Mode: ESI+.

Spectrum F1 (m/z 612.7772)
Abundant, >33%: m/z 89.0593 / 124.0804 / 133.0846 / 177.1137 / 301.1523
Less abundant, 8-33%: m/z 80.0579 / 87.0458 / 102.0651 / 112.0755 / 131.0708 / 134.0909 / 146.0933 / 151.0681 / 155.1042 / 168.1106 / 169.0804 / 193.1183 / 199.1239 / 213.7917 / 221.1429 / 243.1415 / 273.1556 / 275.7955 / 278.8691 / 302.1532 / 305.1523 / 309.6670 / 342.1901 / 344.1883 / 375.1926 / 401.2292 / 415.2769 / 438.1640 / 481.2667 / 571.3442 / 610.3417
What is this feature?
Fragments with one fitting formula: 131.0708 C6H11O3+, 102.0651 C3H8N3O+, 89.0593 C4H9O2+. Often a marker: 89.0593 (polyethylene glycol unit); isomers are possible. No formula scored well. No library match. RT = 4.3 min

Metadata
Species: Homo sapiens
Mass spectrometer: maXis impact HD
Study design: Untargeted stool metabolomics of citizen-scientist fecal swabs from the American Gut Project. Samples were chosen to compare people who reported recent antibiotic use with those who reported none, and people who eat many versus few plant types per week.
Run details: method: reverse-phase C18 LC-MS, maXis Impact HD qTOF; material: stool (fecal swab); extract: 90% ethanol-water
Study: American Gut Phase 1 - Metabolomics
